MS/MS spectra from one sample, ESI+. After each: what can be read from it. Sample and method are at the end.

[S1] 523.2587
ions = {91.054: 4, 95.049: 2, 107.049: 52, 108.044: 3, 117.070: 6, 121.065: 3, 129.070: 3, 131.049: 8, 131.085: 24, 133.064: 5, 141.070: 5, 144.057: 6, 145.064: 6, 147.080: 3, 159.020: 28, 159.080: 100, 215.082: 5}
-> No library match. No confident formula. Small ions: 131.085 C10H11+, 117.070 C9H9+. tR 42.0 min.

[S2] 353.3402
ions = {95.085: (45, "C7H11+"), 97.101: (27, "C7H13+"), 109.101: (34, "C8H13+"), 117.091: (9, "C6H13O2+"), 121.100: (11, "C9H13+"), 123.116: (20, "C9H15+"), 128.953: 23, 135.117: (11, "C10H15+"), 137.132: (13, "C10H17+"), 149.132: (10, "C11H17+"), 165.030: 16, 187.169: (6, "C11H23O2+ (loss of C12H22)"), 268.957: 6, 278.193: 6, 282.158: 8, 285.278: (100, "C18H37O2+ (loss of C5H8)"), 290.126: 6, 351.777: 6}
-> C23H45O2+; most likely C23H44O2 as [M+H]+. No structure assigned. Confidence 0.85. tR 42.1 min.

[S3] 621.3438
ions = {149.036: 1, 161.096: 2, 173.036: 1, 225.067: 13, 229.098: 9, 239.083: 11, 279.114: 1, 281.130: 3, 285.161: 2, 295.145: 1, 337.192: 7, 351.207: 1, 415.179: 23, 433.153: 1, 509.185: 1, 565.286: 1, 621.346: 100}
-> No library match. Ranked ion formulas (unconfirmed): C34H55O6P2+ (score 0.51, explains 93%). If right, neutral C34H54O6P2, [M+H]+. Assuming C34H55O6P2+: main product ions: 565.286 C30H47O6P2+, 415.179 C20H33O5P2+, 351.207 C20H32O3P+, 337.192 C19H30O3P+, 295.145 C16H24O3P+, 285.161 C15H26O3P+, 281.130 C15H22O3P+, 239.083 C12H16O3P+, 229.098 C11H18O3P+, 225.067 C11H14O3P+, 173.036 C7H10O3P+, 161.096 C11H13O+, 149.036 C5H10O3P+. tR 42.2 min.

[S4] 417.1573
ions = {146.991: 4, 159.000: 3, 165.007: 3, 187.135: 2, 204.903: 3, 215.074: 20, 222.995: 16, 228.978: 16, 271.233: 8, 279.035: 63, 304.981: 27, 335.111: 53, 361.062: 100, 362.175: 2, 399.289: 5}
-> Ion formula probably C19H31O6P2+. This scan alone may not settle the call. Some main peaks are unassigned, so the spectrum may be mixed. tR 42.3 min.

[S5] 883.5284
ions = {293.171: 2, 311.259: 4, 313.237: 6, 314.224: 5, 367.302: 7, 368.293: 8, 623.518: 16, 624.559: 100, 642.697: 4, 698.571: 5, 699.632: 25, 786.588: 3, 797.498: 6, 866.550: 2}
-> Ion formula probably C47H80O13P+. This scan alone may not settle the call. tR 42.3 min.

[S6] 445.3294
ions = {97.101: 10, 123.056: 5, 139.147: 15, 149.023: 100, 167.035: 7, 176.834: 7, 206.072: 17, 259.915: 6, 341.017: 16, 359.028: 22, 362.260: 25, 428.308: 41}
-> Likely siloxane background ion. This scan alone may not settle the call. Confidence 0.93. tR 42.4 min.

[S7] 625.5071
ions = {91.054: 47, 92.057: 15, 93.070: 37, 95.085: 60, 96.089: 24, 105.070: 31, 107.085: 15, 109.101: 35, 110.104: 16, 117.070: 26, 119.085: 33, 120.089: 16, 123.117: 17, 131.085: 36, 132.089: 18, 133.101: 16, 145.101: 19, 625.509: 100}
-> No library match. No confident formula. Small ions: 145.101 C11H13+, 133.101 C10H13+, 131.085 C10H11+, 123.117 C9H15+, 119.085 C9H11+, 117.070 C9H9+, 109.101 C8H13+, 107.085 C8H11+, 105.070 C8H9+, 95.085 C7H11+, 93.070 C7H9+, 91.054 C7H7+. tR 42.4 min.

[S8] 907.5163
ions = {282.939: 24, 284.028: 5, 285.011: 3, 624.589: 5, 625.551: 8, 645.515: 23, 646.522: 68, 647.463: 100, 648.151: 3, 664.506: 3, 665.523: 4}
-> Likely the lipid PI 38:6 (C47H79O13P, [M+Na]+). The selected precursor is its M+2 isotope peak. Confidence 0.71. tR 42.5 min.

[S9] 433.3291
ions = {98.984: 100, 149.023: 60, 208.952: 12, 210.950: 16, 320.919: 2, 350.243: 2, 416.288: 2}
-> Ion formula probably C27H45O4+. Some main peaks are unassigned, so the spectrum may be mixed. tR 42.7 min.

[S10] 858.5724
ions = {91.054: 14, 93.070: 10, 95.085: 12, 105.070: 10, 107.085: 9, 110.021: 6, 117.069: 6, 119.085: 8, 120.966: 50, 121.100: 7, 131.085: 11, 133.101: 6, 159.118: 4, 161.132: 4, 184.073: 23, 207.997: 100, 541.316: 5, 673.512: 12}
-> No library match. No confident formula. Small ions: 133.101 C10H13+, 131.085 C10H11+, 121.100 C9H13+, 119.085 C9H11+, 117.069 C9H9+, 107.085 C8H11+, 105.070 C8H9+, 95.085 C7H11+, 93.070 C7H9+, 91.054 C7H7+. tR 42.8 min.

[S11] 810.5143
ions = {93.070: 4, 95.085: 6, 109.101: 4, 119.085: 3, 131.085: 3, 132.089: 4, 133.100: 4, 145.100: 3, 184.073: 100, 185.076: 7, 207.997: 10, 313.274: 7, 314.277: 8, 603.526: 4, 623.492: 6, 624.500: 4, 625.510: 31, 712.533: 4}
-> Ion formula probably C44H75NO10P+. The selected precursor is its M+2 isotope peak. Confidence 0.50. tR 42.9 min.

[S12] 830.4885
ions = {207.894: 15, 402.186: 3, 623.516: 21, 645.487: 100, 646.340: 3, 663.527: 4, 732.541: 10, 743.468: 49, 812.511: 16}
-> C44H74NNaO10P+; most likely C44H74NO10P as [M+Na]+. No structure assigned. This scan alone may not settle the call. Confidence 0.74. tR 43.0 min.

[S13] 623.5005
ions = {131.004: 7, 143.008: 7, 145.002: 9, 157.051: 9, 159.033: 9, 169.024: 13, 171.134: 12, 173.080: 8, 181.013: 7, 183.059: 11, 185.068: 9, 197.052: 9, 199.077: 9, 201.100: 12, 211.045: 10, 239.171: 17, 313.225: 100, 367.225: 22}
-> Composition C41H67O4+; not identified further. This scan alone may not settle the call. Some main peaks are unassigned, so the spectrum may be mixed. tR 43.1 min.

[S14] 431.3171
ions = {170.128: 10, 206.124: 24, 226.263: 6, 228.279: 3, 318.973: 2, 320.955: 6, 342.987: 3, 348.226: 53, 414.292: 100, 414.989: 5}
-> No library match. No confident formula. Neutral losses: NH3 to 414.292. Small ions: 170.128 C8H16N3O+. tR 43.2 min.

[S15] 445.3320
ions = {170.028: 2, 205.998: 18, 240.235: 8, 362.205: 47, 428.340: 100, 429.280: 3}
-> Ion formula probably C28H45O4+. This scan alone may not settle the call. Some main peaks are unassigned, so the spectrum may be mixed. tR 43.4 min.

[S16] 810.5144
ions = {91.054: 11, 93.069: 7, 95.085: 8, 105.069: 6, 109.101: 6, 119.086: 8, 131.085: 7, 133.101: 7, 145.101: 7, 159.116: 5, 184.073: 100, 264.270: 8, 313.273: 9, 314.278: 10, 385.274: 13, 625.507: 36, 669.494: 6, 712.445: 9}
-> Ion formula probably C44H75NO10P+. The selected precursor is its M+2 isotope peak. Confidence 0.58. tR 44.0 min.

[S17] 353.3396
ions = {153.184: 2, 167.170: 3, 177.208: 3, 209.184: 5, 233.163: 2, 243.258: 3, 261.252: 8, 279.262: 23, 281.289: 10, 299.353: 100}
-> Ion formula probably C23H45O2+. This scan alone may not settle the call. Some main peaks are unassigned, so the spectrum may be mixed. tR 44.0 min.

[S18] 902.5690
ions = {120.966: 9, 170.916: 5, 184.073: (6, "C5H15NO4P+"), 207.997: 38, 227.200: (25, "C14H27O2+"), 228.200: 7, 286.989: 100, 305.003: 8, 335.071: 5, 338.917: 6, 352.359: 7, 461.333: 5, 553.061: 6, 554.873: 5, 599.286: 6, 717.476: 15, 730.398: 18, 815.450: 31}
-> Likely the lipid PI 38:5 (C47H81O13P, [M+NH4]+). Another ion of the same compound would help confirm this. Confidence 0.82. tR 44.5 min.

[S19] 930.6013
ions = {91.054: (5, "C7H7+"), 95.085: (9, "C7H11+"), 105.070: 4, 109.101: (4, "C8H13+"), 119.085: (6, "C9H11+"), 121.101: (5, "C9H13+"), 133.101: (4, "C10H13+"), 135.117: 3, 203.178: (8, "C15H23+"), 265.252: (6, "C18H33O+"), 269.226: 3, 286.989: 100, 287.992: 16, 305.001: 4, 339.288: (47, "C21H39O3+"), 393.299: 3, 625.517: 47, 843.478: 3}
-> Tentatively the lipid PI 40:5 (C49H85O13P, [M+NH4]+). Confidence 0.53. tR 44.8 min.

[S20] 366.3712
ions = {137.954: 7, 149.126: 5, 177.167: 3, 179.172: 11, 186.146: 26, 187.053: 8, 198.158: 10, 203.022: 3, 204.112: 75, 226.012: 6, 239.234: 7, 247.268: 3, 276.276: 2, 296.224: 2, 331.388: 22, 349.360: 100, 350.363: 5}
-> Composition C24H48NO+; not identified further. This scan alone may not settle the call. Some main peaks are unassigned, so the spectrum may be mixed. tR 45.3 min.

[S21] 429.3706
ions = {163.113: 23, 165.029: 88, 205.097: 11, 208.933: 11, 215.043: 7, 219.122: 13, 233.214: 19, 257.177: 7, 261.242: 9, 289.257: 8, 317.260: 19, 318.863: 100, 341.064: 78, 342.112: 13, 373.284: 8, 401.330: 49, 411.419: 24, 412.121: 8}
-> Composition C29H49O2+; not identified further. This scan alone may not settle the call. Some main peaks are unassigned, so the spectrum may be mixed. tR 45.3 min.

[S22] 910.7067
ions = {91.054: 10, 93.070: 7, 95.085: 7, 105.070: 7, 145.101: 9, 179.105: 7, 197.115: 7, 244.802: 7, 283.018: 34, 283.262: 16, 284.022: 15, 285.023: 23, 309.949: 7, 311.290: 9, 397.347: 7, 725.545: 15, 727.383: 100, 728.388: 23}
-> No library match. No confident formula. Small ions: 145.101 C11H13+, 105.070 C8H9+, 95.085 C7H11+, 93.070 C7H9+, 91.054 C7H7+. tR 45.7 min.

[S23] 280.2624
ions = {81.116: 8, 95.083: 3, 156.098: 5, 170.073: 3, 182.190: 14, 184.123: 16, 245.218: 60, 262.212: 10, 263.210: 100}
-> C18H34NO+; most likely C18H33NO as [M+H]+. No structure assigned. Some main peaks are unassigned, so the spectrum may be mixed. tR 46.0 min.

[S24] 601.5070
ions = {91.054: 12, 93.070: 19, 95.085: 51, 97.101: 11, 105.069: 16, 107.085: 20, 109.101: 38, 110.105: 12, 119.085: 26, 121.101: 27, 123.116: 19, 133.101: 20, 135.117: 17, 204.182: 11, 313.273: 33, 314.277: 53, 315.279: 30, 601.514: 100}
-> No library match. No confident formula. Small ions: 135.117 C10H15+, 133.101 C10H13+, 123.116 C9H15+, 121.101 C9H13+, 119.085 C9H11+, 109.101 C8H13+, 107.085 C8H11+, 105.069 C8H9+, 97.101 C7H13+, 95.085 C7H11+, 93.070 C7H9+, 91.054 C7H7+. tR 46.0 min.

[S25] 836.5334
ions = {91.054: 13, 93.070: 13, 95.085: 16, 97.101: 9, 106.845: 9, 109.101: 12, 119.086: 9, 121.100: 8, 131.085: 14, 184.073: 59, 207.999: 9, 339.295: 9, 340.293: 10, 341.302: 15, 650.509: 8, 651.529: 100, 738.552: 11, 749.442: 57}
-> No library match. No confident formula. Small ions: 131.085 C10H11+, 121.100 C9H13+, 119.086 C9H11+, 109.101 C8H13+, 97.101 C7H13+, 95.085 C7H11+, 93.070 C7H9+, 91.054 C7H7+. tR 46.1 min.

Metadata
Organism or sample type: Mus musculus
Mass spectrometer: LTQ Orbitrap Velos
Preparation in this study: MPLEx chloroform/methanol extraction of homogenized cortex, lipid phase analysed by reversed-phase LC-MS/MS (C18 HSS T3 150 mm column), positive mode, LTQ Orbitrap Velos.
Time: 1 days
Method: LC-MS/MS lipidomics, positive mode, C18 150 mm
Material: brain cortex
Extract: MPLEx chloroform/methanol, lipid phase
Treatment: mock (PBS)
Strain: C57BL/6J
Study: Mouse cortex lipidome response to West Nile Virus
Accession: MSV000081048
